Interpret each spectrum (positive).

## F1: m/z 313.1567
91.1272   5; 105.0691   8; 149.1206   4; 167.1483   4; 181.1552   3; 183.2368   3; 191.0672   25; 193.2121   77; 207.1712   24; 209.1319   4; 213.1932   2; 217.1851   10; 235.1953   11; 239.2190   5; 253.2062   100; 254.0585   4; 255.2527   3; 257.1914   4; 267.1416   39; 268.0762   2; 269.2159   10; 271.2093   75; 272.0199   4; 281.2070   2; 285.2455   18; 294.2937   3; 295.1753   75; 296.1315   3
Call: Composition C23H21O+; not identified further. A better scan would help confirm this. Much of the strong signal is not assigned to this ion. Retention 11.1 min.

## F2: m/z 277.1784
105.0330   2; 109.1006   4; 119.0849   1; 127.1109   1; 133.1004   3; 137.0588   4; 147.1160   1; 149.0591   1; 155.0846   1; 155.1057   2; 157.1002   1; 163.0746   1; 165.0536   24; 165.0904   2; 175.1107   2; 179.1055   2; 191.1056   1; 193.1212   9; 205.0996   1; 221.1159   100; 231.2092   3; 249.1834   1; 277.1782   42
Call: C17H25O3+; most likely C17H24O3 as [M+H]+. No structure assigned. Retention 11.4 min.
Fragment ions: 277.1782: C17H25O3+ (precursor); 221.1159: C13H17O3+ loss of C4H8; 193.1212: C12H17O2+ loss of C5H8O; 165.0536: C9H9O3+ loss of C8H16; 109.1006: C8H13+ loss of C9H12O3

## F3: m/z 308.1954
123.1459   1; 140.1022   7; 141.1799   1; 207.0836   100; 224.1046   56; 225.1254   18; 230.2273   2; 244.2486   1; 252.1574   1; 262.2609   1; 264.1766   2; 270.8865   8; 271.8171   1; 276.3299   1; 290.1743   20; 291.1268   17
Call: Composition C16H26N3O3+; not identified further. A better scan would help confirm this. Much of the strong signal is not assigned to this ion. Retention 11.2 min.

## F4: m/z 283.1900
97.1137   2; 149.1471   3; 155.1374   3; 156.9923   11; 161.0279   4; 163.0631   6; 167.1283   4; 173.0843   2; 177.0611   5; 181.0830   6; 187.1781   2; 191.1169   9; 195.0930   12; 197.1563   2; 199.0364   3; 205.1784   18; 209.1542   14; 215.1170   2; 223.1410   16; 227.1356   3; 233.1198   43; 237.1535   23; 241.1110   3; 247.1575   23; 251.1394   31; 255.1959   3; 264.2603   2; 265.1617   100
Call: Tentative composition C16H27O4+. A better scan would help confirm this. Much of the strong signal is not assigned to this ion. Retention 11.4 min.

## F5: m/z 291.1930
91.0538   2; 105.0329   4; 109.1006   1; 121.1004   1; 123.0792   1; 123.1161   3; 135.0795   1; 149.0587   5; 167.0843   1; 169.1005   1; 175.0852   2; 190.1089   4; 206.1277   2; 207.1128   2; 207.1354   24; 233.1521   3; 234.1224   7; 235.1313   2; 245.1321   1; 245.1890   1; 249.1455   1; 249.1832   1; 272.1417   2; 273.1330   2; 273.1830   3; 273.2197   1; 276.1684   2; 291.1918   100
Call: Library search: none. No formula scored well. Precursor loses H2O to 273.1830, C4H8 to 235.1313. Small ions: 123.1161 C9H15+, 109.1006 C8H13+, 91.0538 C7H7+. Retention 11.7 min.

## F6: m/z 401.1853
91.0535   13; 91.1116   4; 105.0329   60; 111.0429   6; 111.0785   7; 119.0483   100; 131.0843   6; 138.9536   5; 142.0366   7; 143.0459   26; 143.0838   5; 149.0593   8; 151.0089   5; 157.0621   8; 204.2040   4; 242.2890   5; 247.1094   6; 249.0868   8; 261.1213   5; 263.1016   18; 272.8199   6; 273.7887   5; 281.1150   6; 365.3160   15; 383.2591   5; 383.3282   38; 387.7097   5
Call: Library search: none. No formula scored well. Small ions: 143.0838 C11H11+, 131.0843 C10H11+, 91.0535 C7H7+. Retention 11.3 min.

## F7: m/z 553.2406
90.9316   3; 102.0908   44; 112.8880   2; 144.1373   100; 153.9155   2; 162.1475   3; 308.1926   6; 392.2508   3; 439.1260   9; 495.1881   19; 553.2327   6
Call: Tentative composition C32H33N4O5+. Retention 11.6 min.
Fragment ions: 495.1881: C30H27N2O5+ loss of C2H6N2; 439.1260: C26H19N2O5+ loss of C6H14N2; 144.1373: C8H18NO+; 102.0908: C5H12NO+

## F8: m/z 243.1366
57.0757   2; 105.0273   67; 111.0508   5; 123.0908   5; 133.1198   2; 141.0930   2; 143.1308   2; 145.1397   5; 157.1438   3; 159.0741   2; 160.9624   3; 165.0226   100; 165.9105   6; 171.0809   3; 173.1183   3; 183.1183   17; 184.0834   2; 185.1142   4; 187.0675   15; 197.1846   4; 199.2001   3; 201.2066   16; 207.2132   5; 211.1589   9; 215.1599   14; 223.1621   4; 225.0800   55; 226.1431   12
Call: Composition C16H19O2+; not identified further. A better scan would help confirm this. Much of the strong signal is not assigned to this ion. Retention 11.5 min.

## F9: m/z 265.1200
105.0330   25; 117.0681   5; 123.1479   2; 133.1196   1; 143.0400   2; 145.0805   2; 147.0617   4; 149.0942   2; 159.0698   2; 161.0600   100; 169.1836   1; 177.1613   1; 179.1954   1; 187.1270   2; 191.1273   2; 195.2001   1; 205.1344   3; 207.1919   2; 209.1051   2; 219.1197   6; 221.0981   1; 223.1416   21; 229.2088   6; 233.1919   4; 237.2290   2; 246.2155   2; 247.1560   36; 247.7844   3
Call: Tentative composition C18H17O2+. Retention 11.7 min.

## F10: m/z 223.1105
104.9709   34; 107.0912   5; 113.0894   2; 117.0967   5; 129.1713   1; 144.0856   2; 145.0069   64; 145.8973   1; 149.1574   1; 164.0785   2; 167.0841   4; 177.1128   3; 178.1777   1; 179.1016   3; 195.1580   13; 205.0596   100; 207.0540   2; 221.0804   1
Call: Composition C16H15O+; not identified further. A better scan would help confirm this. Much of the strong signal is not assigned to this ion. Retention 10.9 min.

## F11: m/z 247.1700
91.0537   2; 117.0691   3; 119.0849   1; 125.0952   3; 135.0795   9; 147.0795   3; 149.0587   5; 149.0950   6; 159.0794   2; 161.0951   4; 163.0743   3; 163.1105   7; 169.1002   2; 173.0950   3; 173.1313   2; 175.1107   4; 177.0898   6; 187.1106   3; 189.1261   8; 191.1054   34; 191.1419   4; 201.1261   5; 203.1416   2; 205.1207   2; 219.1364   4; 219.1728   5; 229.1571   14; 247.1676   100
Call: C16H23O2+; most likely C16H22O2 as [M+H]+. No structure assigned. Retention 10.9 min.
Fragment ions: 247.1676: C16H23O2+ (precursor); 229.1571: C16H21O+ loss of H2O; 219.1728: C15H23O+ loss of CO; 219.1364: C14H19O2+ loss of C2H4; 205.1207: C13H17O2+ loss of C3H6; 203.1416: C14H19O+ loss of C2H4O; 201.1261: C14H17O+ loss of C2H6O; 191.1419: C13H19O+ loss of C3H4O; 191.1054: C12H15O2+ loss of C4H8; 189.1261: C13H17O+ loss of C3H6O; 187.1106: C13H15O+ loss of C3H8O; 177.0898: C11H13O2+ loss of C5H10; 175.1107: C12H15O+ loss of C4H8O; 173.1313: C13H17+ loss of C3H6O2; 173.0950: C12H13O+ loss of C4H10O; 169.1002: C13H13+ loss of C3H10O2; 163.1105: C11H15O+ loss of C5H8O; 163.0743: C10H11O2+ loss of C6H12; 161.0951: C11H13O+ loss of C5H10O; 159.0794: C11H11O+ loss of C5H12O; 149.0950: C10H13O+ loss of C6H10O; 149.0587: C9H9O2+ loss of C7H14; 147.0795: C10H11O+ loss of C6H12O; 135.0795: C9H11O+ loss of C7H12O; 125.0952: C8H13O+ loss of C8H10O; 119.0849: C9H11+ loss of C7H12O2; 117.0691: C9H9+ loss of C7H14O2; 91.0537: C7H7+ loss of C9H16O2

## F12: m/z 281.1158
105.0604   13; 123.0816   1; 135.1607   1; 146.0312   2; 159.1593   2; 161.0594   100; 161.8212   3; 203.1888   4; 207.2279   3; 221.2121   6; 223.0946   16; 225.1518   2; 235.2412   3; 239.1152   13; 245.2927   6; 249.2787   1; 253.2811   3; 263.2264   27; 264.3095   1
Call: Tentative composition C18H17O3+. Retention 11.3 min.
Chance of each structure for C18H16O3 [M+H]+: 1-(2-hydroxyphenyl)-5-(2-methoxyphenyl)penta-1,4-dien-3-one, COc1ccccc1C=CC(=O)C=Cc1ccccc1O 13%; 1-hydroxy-5-(4-methoxyphenyl)-1-phenylpenta-1,4-dien-3-one, COc1ccc(C=CC(=O)C=C(O)c2ccccc2)cc1 3%; other 84%
Fragment ions: 161.0594: C10H9O2+ loss of C8H8O

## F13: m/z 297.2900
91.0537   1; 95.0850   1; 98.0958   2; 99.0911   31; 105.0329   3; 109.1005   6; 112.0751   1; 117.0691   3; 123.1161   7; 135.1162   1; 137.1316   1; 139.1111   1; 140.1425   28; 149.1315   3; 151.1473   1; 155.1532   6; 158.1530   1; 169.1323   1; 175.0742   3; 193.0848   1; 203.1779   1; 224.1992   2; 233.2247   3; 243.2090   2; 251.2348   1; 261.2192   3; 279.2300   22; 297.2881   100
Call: C18H37N2O+; most likely C18H36N2O as [M+H]+. No structure assigned. Retention 11.5 min.
Chance of each structure for C18H36N2O [M+H]+: N-(2,2,6,6-tetramethylpiperidin-4-yl)nonanamide, CCCCCCCCC(=O)NC1CC(C)(C)NC(C)(C)C1 16%; CC1(C)CC(OC2CC(C)(C)NC(C)(C)C2)CC(C)(C)N1 14%; CC1(C)CCCC(C)(C)N1N1C(C)(C)CC(O)CC1(C)C 10%; other 60%
Fragment ions: 297.2881: C18H37N2O+ (precursor); 233.2247: C17H29+ loss of CH8N2O; 224.1992: C14H26NO+ loss of C4H11N; 155.1532: C9H19N2+ loss of C9H18O; 149.1315: C11H17+ loss of C7H20N2O; 140.1425: C9H18N+ loss of C9H19NO; 139.1111: C9H15O+ loss of C9H22N2; 123.1161: C9H15+ loss of C9H22N2O; 117.0691: C9H9+ loss of C9H28N2O; 109.1005: C8H13+ loss of C10H24N2O; 99.0911: C5H11N2+ loss of C13H26O; 98.0958: C6H12N+ loss of C12H25NO; 95.0850: C7H11+

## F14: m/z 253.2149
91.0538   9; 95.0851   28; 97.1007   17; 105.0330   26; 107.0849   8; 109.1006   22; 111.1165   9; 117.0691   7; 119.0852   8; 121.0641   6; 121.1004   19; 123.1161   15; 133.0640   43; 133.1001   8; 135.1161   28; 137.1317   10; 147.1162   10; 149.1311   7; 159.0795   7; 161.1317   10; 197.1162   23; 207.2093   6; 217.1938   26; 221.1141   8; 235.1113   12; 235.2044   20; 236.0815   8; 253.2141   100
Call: Composition C16H29O2+; not identified further. Retention 11.4 min.
Fragment ions: 253.2141: C16H29O2+ (precursor); 235.2044: C16H27O+ loss of H2O; 217.1938: C16H25+ loss of 2 H2O; 207.2093: C15H27+ loss of CH2O2; 149.1311: C11H17+ loss of C5H12O2; 137.1317: C10H17+ loss of C6H12O2; 135.1161: C10H15+ loss of C6H14O2; 133.1001: C10H13+ loss of C6H16O2; 123.1161: C9H15+ loss of C7H14O2; 121.1004: C9H13+ loss of C7H16O2; 121.0641: C8H9O+ loss of C8H20O; 119.0852: C9H11+ loss of C7H18O2; 117.0691: C9H9+ loss of C7H20O2; 111.1165: C8H15+ loss of C8H14O2; 109.1006: C8H13+ loss of C8H16O2; 107.0849: C8H11+ loss of C8H18O2; 97.1007: C7H13+ loss of C9H16O2; 95.0851: C7H11+ loss of C9H18O2; 91.0538: C7H7+ loss of C9H22O2

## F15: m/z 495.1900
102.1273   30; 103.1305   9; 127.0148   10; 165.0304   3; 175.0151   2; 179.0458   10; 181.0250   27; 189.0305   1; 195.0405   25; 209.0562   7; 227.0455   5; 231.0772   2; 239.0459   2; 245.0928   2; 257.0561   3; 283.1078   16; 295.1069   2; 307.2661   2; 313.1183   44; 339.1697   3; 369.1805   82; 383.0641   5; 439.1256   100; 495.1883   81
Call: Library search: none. No formula scored well. Precursor loses C4H8 to 439.1256. Small ions: 102.1273 C6H16N+. Retention 11.2 min.

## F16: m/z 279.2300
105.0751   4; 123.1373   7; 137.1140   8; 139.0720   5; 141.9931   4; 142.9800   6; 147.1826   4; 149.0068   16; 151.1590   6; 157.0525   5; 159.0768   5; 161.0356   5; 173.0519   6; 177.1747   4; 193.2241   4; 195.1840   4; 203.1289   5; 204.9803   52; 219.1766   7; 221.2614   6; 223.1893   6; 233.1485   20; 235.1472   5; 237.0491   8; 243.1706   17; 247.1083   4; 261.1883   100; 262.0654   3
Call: Composition C18H31O2+; not identified further. A better scan would help confirm this. Much of the strong signal is not assigned to this ion. Retention 11.7 min.

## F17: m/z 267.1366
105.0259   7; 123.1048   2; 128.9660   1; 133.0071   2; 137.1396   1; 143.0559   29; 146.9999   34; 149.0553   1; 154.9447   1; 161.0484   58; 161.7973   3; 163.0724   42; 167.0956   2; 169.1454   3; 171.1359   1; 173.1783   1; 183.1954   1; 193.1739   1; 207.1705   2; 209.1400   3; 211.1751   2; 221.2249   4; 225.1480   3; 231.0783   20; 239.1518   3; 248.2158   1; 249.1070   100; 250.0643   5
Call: Composition C18H19O2+; not identified further. A better scan would help confirm this. Much of the strong signal is not assigned to this ion. Retention 11.3 min.

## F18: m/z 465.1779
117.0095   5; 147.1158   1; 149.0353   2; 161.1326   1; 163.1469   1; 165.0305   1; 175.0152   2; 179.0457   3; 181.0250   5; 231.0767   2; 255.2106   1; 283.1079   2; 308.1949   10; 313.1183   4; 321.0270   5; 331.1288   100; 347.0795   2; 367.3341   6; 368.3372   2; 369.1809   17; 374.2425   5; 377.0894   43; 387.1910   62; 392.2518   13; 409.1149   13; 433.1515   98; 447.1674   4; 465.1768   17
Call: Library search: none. No formula scored well. Precursor loses CH4O to 433.1515, C4H8 to 409.1149. Retention 11.3 min.

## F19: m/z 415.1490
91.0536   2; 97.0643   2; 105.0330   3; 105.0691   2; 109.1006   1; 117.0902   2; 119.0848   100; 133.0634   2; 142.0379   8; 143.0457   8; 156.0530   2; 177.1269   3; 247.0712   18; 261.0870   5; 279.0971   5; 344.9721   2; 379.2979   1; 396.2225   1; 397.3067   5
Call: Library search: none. Ranked ion formulas (unconfirmed): C19H28O8P+ 0.70; C24H24NaO5+ 0.26. If right, neutral C19H27O8P, [M+H]+. If C19H28O8P+: peaks explained: 279.0971 C11H20O6P+, 261.0870 C11H18O5P+, 247.0712 C10H16O5P+, 143.0457 C3H12O4P+, 119.0848 C9H11+. Retention 11.0 min.

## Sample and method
Sample origin: Homo sapiens
Acquired on: LTQ Orbitrap Velos
Method: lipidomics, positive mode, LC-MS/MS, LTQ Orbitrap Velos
Treatment: icMERS-CoV infection
Material: primary human airway epithelial cells
Extract: MPLEx chloroform/methanol, lipid phase
Time: 48 h
Title: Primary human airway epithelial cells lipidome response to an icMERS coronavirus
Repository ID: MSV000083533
